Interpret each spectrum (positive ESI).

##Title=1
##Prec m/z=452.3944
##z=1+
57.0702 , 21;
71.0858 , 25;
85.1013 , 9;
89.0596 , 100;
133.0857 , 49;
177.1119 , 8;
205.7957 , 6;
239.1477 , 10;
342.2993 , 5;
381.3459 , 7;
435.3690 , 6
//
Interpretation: [M+NH4]+ of C24H50O6; a weak lead is CCCCCCCCCCCCCCOCCOCCOCCOCCOCCO or something close to it. Confidence 0.52. Elutes at 10.8 min.
Peaks: 57.0702 C4H9+; 71.0858 C5H11+; 85.1013 C6H13+; 239.1477 C10H23O6+; 435.3690 C24H51O6+ (loss of NH3)
Candidates for C24H50O6 [M+NH4]+, with the chance of each: CCCCCCCCCCCCCCOCCOCCOCCOCCOCCO (33%); other (67%)

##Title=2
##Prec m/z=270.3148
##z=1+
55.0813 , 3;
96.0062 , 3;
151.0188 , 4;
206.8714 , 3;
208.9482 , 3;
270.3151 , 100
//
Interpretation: Ion formula probably C18H40N+. Elutes at 10.9 min.

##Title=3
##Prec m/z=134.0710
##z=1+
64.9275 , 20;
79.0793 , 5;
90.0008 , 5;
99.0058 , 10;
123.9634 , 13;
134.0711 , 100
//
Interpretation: Ion formula probably C7H8N3+. Elutes at 11.2 min.

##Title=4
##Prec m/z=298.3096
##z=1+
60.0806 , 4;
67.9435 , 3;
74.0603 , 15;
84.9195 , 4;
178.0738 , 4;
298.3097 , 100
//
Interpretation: Ion C19H40NO+, likely [M+H]+ of C19H39NO; structure open. Confidence 0.75. Elutes at 11.0 min.
Peaks: 60.0806 C3H10N+; 74.0603 C3H8NO+; 298.3097 precursor

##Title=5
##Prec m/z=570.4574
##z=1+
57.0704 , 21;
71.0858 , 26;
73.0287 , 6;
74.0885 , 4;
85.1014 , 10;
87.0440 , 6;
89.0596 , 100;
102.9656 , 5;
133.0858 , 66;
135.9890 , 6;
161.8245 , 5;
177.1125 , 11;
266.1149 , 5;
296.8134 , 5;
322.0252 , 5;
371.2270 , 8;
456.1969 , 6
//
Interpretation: [M+NH4]+ of C29H60O9; a weak lead is CCCCCCCCCCCCCOCCOCCOCCOCCOCCOCCOCCOCCO or something close to it. Likely class: Organooxygen compounds. Confidence 0.54. Elutes at 10.7 min.
Peaks: 57.0704 C4H9+; 71.0858 C5H11+; 73.0287 C3H5O2+; 85.1014 C6H13+; 87.0440 C4H7O2+; 89.0596 C4H9O2+; 133.0858 C6H13O3+; 177.1125 C8H17O4+; 371.2270 C16H35O9+ (loss of C13H29N)
Candidates for C29H60O9 [M+NH4]+, with the chance of each: CCCCCCCCCCCCCOCCOCCOCCOCCOCCOCCOCCOCCO (54%); CC(C)CCCCCCCCCCOCCOCCOCCOCCOCCOCCOCCOCCO (5%); CCCCCCCCCCCC(C)OCCOCCOCCOCCOCCOCCOCCOCCO (4%); other (37%)

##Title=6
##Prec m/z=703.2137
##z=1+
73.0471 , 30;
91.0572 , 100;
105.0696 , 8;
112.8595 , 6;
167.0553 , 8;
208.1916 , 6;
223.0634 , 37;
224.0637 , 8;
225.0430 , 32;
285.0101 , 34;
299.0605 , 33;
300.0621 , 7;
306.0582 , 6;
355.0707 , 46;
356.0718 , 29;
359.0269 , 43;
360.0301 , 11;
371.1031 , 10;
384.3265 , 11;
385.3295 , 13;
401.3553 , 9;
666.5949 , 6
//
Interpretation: Reads as siloxane background ion. Confidence 0.95. Elutes at 10.9 min.

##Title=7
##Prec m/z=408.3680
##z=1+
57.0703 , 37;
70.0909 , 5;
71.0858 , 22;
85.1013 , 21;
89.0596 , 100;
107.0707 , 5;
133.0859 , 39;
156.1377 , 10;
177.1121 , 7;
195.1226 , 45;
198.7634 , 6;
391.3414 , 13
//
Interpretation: [M+NH4]+ of C22H46O5; a weak lead is 2-[2-[2-(2-tetradecoxyethoxy)ethoxy]ethoxy]ethanol, CCCCCCCCCCCCCCOCCOCCOCCOCCO or something close to it. Confidence 0.52. Elutes at 10.8 min.
Peaks: 57.0703 C4H9+; 71.0858 C5H11+; 85.1013 C6H13+; 107.0707 C4H11O3+; 156.1377 C9H18NO+; 195.1226 C8H19O5+; 391.3414 C22H47O5+ (loss of NH3)
Candidates for C22H46O5 [M+NH4]+, with the chance of each: 2-[2-[2-(2-tetradecoxyethoxy)ethoxy]ethoxy]ethanol, CCCCCCCCCCCCCCOCCOCCOCCOCCO (40%); other (60%)

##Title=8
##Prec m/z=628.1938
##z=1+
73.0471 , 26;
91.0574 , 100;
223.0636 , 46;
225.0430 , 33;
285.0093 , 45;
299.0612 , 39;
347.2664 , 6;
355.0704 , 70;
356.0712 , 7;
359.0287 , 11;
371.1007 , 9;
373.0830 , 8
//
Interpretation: Reads as siloxane background ion. Confidence 0.95. Elutes at 10.8 min.

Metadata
Instrument: Q Exactive
Run type: blank
Method: Kinetex 2.6 um C18
Data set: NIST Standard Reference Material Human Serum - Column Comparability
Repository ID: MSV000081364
